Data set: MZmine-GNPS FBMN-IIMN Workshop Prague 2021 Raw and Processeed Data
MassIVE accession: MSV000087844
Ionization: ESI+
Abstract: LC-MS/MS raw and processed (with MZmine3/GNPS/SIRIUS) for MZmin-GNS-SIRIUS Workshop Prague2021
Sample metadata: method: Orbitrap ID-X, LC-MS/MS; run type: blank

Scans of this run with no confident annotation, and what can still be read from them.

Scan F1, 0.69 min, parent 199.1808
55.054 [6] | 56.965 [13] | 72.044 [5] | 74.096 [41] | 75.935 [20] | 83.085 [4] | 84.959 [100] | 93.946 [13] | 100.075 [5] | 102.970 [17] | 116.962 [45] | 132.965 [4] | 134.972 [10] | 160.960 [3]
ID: Best ion formula, uncertain: C11H23N2O+. This spectrum alone may not be enough to confirm it. Much of the strong signal is not assigned to this ion.

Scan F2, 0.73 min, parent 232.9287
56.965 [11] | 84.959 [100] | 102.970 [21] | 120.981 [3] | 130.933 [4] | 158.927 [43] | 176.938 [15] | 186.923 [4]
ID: Likely inorganic or metal-containing ion. Confidence 0.80.

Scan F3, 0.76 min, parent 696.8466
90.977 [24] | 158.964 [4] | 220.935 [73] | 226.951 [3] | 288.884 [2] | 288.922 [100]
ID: Likely inorganic or metal-containing ion. Confidence 0.80.

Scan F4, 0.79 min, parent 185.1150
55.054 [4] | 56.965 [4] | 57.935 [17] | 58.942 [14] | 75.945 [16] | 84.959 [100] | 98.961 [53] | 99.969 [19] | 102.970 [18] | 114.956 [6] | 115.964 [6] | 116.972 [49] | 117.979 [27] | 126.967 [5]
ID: Likely inorganic or metal-containing ion. Confidence 0.80.

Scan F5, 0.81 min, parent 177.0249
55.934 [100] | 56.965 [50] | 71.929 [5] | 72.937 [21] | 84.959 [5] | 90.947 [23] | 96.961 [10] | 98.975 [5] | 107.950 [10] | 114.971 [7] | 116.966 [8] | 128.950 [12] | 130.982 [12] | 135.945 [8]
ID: Likely inorganic or metal-containing ion. Confidence 0.65.

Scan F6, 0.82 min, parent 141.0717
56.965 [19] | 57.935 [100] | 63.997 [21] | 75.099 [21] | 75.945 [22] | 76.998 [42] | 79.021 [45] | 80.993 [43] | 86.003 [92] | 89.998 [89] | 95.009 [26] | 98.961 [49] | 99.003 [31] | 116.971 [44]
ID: No confident match or formula.

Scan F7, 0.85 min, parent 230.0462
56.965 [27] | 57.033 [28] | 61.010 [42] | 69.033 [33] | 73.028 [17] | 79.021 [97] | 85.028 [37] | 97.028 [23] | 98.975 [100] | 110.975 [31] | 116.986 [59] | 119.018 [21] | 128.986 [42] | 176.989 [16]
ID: Best ion formula, uncertain: C7H13NNaO4S+. Confidence 0.61.
Peak assignments: 110.975 CH3O4S+; 98.975 H3O4S+; 97.028 C5H5O2+; 85.028 C4H5O2+; 79.021 C2H7OS+; 73.028 C3H5O2+; 69.033 C4H5O+; 61.010 C2H5S+; 57.033 C3H5O+
Ranked candidates for C7H13NO4S [M+Na]+: S-(2-Hydroxyethyl)-N-acetyl-cysteine, CC(=O)NC(CSCCO)C(=O)O 0.10; not listed 0.90

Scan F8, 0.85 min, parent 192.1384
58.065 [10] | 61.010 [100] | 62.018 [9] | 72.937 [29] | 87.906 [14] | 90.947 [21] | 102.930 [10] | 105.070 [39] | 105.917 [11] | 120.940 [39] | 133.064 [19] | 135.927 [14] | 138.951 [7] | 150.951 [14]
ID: Best ion formula, uncertain: C12H18NO+. Much of the strong signal is not assigned to this ion.

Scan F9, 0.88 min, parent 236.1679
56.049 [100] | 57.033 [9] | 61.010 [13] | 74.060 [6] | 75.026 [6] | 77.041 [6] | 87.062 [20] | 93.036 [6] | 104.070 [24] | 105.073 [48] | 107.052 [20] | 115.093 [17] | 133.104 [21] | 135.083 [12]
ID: Formula candidates: C11H26NO2S+ 0.58. Top candidate: [M+H]+ of C11H25NO2S. Assuming C11H26NO2S+: fragments: 135.083 C6H15OS+, 133.104 C7H17S+, 107.052 C4H11OS+, 105.073 C5H13S+, 104.070 C4H10NO2+, 93.036 C3H9OS+, 77.041 C3H9S+, 75.026 C3H7S+, 74.060 C3H8NO+, 61.010 C2H5S+, 57.033 C3H5O+, 56.049 C3H6N+.

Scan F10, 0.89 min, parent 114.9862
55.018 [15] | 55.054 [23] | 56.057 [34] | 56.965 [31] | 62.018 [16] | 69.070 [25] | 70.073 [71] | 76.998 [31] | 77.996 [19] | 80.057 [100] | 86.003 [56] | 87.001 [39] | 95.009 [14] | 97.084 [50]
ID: Not annotated.

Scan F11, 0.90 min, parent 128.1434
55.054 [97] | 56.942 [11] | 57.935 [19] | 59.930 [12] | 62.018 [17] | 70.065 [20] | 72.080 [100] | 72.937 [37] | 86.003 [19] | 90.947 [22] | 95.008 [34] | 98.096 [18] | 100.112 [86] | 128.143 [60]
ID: Ion C8H18N+, likely [M+H]+ of C8H17N; structure open. Confidence 0.89.
Peak assignments: 128.143 precursor; 100.112 C6H14N+ loss of C2H4; 98.096 C6H12N+ loss of C2H6; 72.080 C4H10N+ loss of C4H8; 70.065 C4H8N+ loss of C4H10; 55.054 C4H7+ loss of C4H11N

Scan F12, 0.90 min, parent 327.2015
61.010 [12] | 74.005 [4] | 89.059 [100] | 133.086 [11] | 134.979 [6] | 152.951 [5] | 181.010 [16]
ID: [M+H]+ of C14H30O8; best candidate, uncertain: heptaethylene glycol, OCCOCCOCCOCCOCCOCCOCCO. Likely class: Organooxygen compounds. Confidence 0.66.
Peak assignments: 133.086 C6H13O3+; 89.059 C4H9O2+
Ranked candidates for C14H30O8 [M+H]+: heptaethylene glycol, OCCOCCOCCOCCOCCOCCOCCO 0.66; not listed 0.34

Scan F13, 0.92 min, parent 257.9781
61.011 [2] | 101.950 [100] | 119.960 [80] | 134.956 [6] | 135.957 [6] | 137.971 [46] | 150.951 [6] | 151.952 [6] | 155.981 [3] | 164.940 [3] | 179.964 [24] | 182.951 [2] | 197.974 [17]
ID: Likely inorganic or metal-containing ion. Confidence 0.80.

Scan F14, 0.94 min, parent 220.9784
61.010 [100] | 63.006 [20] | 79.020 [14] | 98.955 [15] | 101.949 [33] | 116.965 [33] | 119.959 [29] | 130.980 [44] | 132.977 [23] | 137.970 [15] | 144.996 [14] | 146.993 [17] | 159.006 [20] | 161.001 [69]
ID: Likely inorganic or metal-containing ion. Confidence 0.80.

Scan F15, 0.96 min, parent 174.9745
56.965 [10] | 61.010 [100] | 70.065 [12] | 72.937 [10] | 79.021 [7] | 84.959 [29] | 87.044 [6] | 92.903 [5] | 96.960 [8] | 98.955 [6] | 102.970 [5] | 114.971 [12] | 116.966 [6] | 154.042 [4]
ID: Not annotated.

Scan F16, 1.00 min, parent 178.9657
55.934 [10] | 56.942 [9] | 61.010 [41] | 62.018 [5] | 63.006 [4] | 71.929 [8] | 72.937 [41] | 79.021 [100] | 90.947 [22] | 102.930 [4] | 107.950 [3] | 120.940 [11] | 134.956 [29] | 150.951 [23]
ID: Likely inorganic or metal-containing ion. Confidence 0.65.

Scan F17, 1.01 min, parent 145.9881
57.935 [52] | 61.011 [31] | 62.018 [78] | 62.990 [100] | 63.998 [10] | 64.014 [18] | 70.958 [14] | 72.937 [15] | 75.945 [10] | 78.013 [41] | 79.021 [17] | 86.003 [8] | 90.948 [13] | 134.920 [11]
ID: Unassigned.

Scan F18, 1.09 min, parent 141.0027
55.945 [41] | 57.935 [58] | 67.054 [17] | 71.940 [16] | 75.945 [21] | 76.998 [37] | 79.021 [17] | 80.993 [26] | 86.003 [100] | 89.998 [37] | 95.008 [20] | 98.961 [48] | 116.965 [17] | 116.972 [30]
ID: No confident match or formula.

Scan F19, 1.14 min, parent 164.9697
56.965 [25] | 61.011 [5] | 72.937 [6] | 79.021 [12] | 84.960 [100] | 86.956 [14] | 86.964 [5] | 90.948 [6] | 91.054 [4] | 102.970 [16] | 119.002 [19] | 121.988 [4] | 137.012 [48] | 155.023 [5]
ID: Likely inorganic or metal-containing ion. Confidence 0.80.

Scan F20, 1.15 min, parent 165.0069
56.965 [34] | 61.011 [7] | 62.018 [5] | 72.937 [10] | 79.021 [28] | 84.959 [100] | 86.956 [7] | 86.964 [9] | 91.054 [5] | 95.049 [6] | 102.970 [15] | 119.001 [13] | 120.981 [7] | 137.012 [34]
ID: Likely inorganic or metal-containing ion. Confidence 0.80.

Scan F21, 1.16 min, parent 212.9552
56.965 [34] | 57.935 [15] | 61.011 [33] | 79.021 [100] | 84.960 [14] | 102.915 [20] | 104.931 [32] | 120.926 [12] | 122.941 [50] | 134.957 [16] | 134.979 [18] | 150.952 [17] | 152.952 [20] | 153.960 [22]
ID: Likely inorganic or metal-containing ion. Confidence 0.65.

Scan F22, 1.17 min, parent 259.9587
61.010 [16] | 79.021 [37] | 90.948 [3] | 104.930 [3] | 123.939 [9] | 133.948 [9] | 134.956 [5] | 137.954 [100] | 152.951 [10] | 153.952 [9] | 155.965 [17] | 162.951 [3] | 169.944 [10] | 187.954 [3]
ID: Likely inorganic or metal-containing ion. Confidence 0.65.

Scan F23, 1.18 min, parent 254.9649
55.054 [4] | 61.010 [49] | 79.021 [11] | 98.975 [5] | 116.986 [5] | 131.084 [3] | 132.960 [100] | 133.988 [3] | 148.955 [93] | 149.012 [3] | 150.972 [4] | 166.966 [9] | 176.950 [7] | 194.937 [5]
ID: Likely inorganic or metal-containing ion. Confidence 0.65.

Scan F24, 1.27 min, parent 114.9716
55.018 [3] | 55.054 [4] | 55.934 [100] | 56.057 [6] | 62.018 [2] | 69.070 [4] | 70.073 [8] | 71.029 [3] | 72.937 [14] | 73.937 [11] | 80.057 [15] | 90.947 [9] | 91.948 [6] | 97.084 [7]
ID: Reads as iron adduct ion (FeC2H5NO+). Confidence 0.97.

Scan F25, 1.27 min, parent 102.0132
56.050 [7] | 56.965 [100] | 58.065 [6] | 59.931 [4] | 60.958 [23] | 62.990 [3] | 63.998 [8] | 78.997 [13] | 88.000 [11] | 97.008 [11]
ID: Unassigned.

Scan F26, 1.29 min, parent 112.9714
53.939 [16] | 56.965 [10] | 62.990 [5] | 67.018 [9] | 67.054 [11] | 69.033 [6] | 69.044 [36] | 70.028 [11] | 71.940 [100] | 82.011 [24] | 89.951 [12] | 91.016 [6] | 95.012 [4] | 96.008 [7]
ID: Unknown.

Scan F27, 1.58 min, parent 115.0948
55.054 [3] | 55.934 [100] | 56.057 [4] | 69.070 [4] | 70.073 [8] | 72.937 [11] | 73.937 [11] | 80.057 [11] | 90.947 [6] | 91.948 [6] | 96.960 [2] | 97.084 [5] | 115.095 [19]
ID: Ion formula C6H12NO+; adduct and structure open. What was isolated is the M+1 isotope of that ion.

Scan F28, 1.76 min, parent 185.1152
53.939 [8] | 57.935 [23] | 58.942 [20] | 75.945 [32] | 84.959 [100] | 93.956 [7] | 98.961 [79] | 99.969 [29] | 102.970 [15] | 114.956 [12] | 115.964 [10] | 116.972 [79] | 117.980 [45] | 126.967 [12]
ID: Likely inorganic or metal-containing ion. Confidence 0.80.

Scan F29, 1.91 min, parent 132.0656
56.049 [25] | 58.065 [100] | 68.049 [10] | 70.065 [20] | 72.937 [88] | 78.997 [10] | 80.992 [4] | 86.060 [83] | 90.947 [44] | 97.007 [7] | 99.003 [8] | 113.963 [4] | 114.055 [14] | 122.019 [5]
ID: Ion C5H10NO3+, likely [M+H]+ of C5H9NO3; structure open. Confidence 0.86.
Peak assignments: 114.055 C5H8NO2+ loss of H2O; 86.060 C4H8NO+ loss of CH2O2; 70.065 C4H8N+ loss of CH2O3; 68.049 C4H6N+ loss of CH2O2 + H2O; 58.065 C3H8N+ loss of C2H2O3; 56.049 C3H6N+ loss of C2H4O3
